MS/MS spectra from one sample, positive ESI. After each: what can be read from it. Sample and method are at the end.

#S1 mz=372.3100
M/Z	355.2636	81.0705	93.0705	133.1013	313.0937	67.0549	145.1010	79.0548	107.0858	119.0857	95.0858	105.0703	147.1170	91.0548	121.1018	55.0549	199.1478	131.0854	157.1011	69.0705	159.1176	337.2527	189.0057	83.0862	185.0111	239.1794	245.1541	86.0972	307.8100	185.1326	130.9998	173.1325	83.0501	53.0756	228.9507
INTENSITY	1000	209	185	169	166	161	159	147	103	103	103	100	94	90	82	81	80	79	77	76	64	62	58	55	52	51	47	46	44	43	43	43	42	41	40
label	-	C6H9+	C7H9+	C10H13+	-	C5H7+	C11H13+	C6H7+	C8H11+	C9H11+	C7H11+	C8H9+	C11H15+	C7H7+	C9H13+	C4H7+	C15H19+	C10H11+	C12H13+	C5H9+	C12H15+	-	-	C6H11+	-	-	-	C5H12N+	-	C14H17+	-	C13H17+	C5H7O+	-	-
Assignment: Tentative composition C21H42NO4+. This scan alone may not settle the call. Estimated probability 0.88. tR 5.6 min.

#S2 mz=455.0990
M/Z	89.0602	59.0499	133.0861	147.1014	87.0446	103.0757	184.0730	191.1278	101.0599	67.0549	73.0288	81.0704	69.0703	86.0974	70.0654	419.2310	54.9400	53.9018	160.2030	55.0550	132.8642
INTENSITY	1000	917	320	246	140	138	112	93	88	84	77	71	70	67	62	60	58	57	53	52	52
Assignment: By mass alone: 89.0602 C4H9O2+, 87.0446 C4H7O2+, 86.0974 C5H12N+, 81.0704 C6H9+, 73.0288 C3H5O2+, 70.0654 C4H8N+, 69.0703 C5H9+, 67.0549 C5H7+, 59.0499 C3H7O+, 55.0550 C4H7+. Possible markers: 89.0602 (polyethylene glycol unit). tR 5.6 min.

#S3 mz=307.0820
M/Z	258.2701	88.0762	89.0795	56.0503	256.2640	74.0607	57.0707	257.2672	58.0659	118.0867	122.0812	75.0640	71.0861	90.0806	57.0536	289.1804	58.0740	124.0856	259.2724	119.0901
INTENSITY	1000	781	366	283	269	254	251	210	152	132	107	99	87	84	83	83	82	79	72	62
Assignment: By mass alone: 122.0812 C4H12NO3+, 118.0867 C5H12NO2+, 88.0762 C4H10NO+, 74.0607 C3H8NO+, 71.0861 C5H11+, 58.0659 C3H8N+, 57.0707 C4H9+, 56.0503 C3H6N+. tR 5.6 min.

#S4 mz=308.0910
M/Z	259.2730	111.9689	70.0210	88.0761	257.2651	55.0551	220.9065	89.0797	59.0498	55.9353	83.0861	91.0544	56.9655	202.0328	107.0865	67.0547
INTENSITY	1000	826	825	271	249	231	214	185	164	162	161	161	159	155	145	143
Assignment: By mass alone: 107.0865 C8H11+, 91.0544 C7H7+, 88.0761 C4H10NO+, 83.0861 C6H11+, 67.0547 C5H7+, 59.0498 C3H7O+, 55.0551 C4H7+. Possible markers: 91.0544 (benzyl or tropylium). tR 5.6 min.

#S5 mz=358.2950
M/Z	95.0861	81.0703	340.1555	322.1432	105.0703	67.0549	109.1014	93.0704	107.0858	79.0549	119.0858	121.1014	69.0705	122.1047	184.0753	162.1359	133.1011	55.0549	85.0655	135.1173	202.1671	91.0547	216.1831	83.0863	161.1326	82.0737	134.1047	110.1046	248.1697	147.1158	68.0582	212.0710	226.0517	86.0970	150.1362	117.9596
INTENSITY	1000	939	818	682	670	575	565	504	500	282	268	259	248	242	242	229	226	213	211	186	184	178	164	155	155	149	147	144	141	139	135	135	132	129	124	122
label	C7H11+	C6H9+	-	-	C8H9+	C5H7+	C8H13+	C7H9+	C8H11+	C6H7+	C9H11+	C9H13+	C5H9+	-	-	-	C10H13+	C4H7+	C5H9O+	C10H15+	-	C7H7+	-	C6H11+	C12H17+	-	-	-	-	C11H15+	-	-	-	C5H12N+	-	-
Assignment: Tentative composition C20H40NO4+. This scan alone may not settle the call. Estimated probability 0.75. tR 5.6 min.

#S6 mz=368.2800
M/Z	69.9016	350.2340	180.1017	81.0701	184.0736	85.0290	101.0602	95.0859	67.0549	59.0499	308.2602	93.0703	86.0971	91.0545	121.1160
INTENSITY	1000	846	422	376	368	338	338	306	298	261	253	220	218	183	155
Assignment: Losses from the precursor: C2H4O2 to 308.2602. By mass alone: 95.0859 C7H11+, 93.0703 C7H9+, 91.0545 C7H7+, 86.0971 C5H12N+, 85.0290 C4H5O2+, 81.0701 C6H9+, 67.0549 C5H7+, 59.0499 C3H7O+. Possible markers: 91.0545 (benzyl or tropylium). tR 5.6 min.

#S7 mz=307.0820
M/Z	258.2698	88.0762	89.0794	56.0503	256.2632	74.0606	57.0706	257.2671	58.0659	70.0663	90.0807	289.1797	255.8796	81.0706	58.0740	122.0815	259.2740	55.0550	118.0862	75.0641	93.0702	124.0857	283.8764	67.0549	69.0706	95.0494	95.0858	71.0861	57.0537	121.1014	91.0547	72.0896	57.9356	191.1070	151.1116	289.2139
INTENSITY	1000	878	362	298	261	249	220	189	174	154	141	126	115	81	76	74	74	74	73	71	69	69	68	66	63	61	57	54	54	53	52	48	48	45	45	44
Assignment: By mass alone: 122.0815 C4H12NO3+, 121.1014 C9H13+, 118.0862 C5H12NO2+, 95.0858 C7H11+, 93.0702 C7H9+, 91.0547 C7H7+, 88.0762 C4H10NO+, 81.0706 C6H9+, 74.0606 C3H8NO+, 71.0861 C5H11+, 70.0663 C4H8N+, 69.0706 C5H9+, 67.0549 C5H7+, 58.0659 C3H8N+, 57.0706 C4H9+, 56.0503 C3H6N+, 55.0550 C4H7+. Possible markers: 70.0663 (proline immonium). tR 5.6 min.

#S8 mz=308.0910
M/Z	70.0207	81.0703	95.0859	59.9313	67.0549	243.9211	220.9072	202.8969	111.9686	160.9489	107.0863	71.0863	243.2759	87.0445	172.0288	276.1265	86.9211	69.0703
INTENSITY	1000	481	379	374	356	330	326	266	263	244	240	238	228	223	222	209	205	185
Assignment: By mass alone: 107.0863 C8H11+, 95.0859 C7H11+, 87.0445 C4H7O2+, 81.0703 C6H9+, 71.0863 C5H11+, 69.0703 C5H9+, 67.0549 C5H7+. tR 5.6 min.

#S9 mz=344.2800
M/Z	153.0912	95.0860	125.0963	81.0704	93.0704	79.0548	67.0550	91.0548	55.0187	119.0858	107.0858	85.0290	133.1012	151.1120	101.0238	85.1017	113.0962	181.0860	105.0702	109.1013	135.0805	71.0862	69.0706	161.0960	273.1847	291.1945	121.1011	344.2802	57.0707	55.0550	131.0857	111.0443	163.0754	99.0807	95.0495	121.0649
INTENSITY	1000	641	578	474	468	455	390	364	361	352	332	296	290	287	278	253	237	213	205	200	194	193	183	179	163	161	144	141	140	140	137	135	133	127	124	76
label	C9H13O2+	C7H11+	C8H13O+	C6H9+	C7H9+	C6H7+	C5H7+	C7H7+	C3H3O+	C9H11+	C8H11+	C4H5O2+	C10H13+	C10H15O+	C4H5O3+	C6H13+	C7H13O+	C10H13O3+	C8H9+	C8H13+	C9H11O+	C5H11+	C5H9+	C11H13O+	-	-	C9H13+	precursor	C4H9+	C4H7+	C10H11+	C6H7O2+	C10H11O2+	C6H11O+	C6H7O+	C8H9O+
Assignment: Tentative composition C19H38NO4+. Estimated probability 0.84. tR 5.6 min.

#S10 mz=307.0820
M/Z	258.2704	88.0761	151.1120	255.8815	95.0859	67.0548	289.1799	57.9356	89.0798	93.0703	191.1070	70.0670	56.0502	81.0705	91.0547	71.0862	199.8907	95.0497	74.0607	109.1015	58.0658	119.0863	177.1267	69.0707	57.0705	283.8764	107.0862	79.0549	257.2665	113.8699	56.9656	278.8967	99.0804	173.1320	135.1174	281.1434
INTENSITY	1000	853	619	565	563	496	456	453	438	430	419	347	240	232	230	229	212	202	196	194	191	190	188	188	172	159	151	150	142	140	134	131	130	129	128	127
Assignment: By mass alone: 119.0863 C9H11+, 109.1015 C8H13+, 107.0862 C8H11+, 95.0859 C7H11+, 93.0703 C7H9+, 91.0547 C7H7+, 88.0761 C4H10NO+, 81.0705 C6H9+, 79.0549 C6H7+, 74.0607 C3H8NO+, 71.0862 C5H11+, 69.0707 C5H9+, 67.0548 C5H7+, 58.0658 C3H8N+, 57.0705 C4H9+, 56.0502 C3H6N+. Possible markers: 91.0547 (benzyl or tropylium). tR 5.6 min.

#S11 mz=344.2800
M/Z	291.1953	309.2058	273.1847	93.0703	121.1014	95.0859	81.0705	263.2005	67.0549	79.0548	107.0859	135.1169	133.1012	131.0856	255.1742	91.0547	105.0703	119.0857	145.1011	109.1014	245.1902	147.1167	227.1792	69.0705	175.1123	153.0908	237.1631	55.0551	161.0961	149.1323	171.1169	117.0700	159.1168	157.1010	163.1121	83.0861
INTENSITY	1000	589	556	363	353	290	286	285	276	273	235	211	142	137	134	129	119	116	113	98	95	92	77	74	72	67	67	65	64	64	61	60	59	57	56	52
label	-	-	-	C7H9+	C9H13+	C7H11+	C6H9+	C17H27O2+ loss of C2H11NO2	C5H7+	C6H7+	C8H11+	C10H15+	C10H13+	C10H11+	-	C7H7+	C8H9+	C9H11+	C11H13+	C8H13+	C17H25O+ loss of C2H13NO3	C11H15+	C17H23+	C5H9+	C12H15O+	C9H13O2+	-	C4H7+	C11H13O+	C11H17+	C13H15+	C9H9+	C12H15+	C12H13+	C11H15O+	C6H11+
Assignment: The ion is C19H38NO4+. This scan alone may not settle the call. Estimated probability 0.96. tR 5.7 min.

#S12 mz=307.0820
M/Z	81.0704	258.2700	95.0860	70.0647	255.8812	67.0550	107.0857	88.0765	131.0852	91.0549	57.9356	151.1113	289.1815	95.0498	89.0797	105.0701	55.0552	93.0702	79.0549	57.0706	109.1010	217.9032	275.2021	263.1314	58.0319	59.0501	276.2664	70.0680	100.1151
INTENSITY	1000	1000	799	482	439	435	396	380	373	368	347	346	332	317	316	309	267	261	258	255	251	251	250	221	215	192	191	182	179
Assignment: By mass alone: 107.0857 C8H11+, 105.0701 C8H9+, 95.0860 C7H11+, 93.0702 C7H9+, 91.0549 C7H7+, 88.0765 C4H10NO+, 81.0704 C6H9+, 79.0549 C6H7+, 70.0647 C4H8N+, 67.0550 C5H7+, 59.0501 C3H7O+, 57.0706 C4H9+, 55.0552 C4H7+. Possible markers: 91.0549 (benzyl or tropylium), 70.0647 (proline immonium). tR 5.7 min.

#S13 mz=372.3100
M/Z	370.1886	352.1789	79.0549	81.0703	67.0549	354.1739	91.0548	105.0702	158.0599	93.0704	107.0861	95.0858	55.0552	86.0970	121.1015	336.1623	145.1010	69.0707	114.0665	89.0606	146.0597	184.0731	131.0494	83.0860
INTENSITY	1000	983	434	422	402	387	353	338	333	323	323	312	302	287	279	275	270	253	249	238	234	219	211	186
label	-	-	C6H7+	C6H9+	C5H7+	-	C7H7+	C8H9+	-	C7H9+	C8H11+	C7H11+	C4H7+	C5H12N+	C9H13+	-	C11H13+	C5H9+	-	-	-	-	C9H7O+	C6H11+
Assignment: Tentative composition C21H42NO4+. Estimated probability 0.68. tR 5.7 min.

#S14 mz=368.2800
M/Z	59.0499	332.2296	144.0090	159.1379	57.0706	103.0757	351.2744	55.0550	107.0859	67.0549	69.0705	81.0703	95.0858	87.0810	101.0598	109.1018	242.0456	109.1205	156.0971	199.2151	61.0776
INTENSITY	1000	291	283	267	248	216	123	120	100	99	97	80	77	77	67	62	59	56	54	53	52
label	C3H7O+	-	-	C9H19O2+	C4H9+	C5H11O2+	-	C4H7+	C8H11+	C5H7+	C5H9+	C6H9+	C7H11+	C5H11O+	C5H9O2+	C8H13+	-	-	-	-	-
Assignment: Tentative composition C21H38NO4+. Estimated probability 0.81. tR 5.7 min.

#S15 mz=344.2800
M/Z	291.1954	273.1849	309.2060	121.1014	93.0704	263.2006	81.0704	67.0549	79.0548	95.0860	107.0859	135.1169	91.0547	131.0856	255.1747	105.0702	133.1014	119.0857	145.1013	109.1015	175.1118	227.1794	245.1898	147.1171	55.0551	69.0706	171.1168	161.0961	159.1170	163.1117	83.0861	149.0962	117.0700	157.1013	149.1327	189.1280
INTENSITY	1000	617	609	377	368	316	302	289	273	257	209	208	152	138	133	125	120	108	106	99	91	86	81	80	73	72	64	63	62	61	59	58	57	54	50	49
label	-	-	-	C9H13+	C7H9+	C17H27O2+ loss of C2H11NO2	C6H9+	C5H7+	C6H7+	C7H11+	C8H11+	C10H15+	C7H7+	C10H11+	-	C8H9+	C10H13+	C9H11+	C11H13+	C8H13+	C12H15O+	C17H23+	C17H25O+ loss of C2H13NO3	C11H15+	C4H7+	C5H9+	C13H15+	C11H13O+	C12H15+	C11H15O+	C6H11+	C10H13O+	C9H9+	C12H13+	C11H17+	C13H17O+
Assignment: The ion is C19H38NO4+. This scan alone may not settle the call. Estimated probability 0.95. tR 5.7 min.

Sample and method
Source: Papio
MS platform: Q Exactive
Preparation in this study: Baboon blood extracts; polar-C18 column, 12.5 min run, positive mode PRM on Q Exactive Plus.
Material: blood
Method: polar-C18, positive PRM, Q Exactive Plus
Project: Massive UTEP BB Pos PRM 04192019
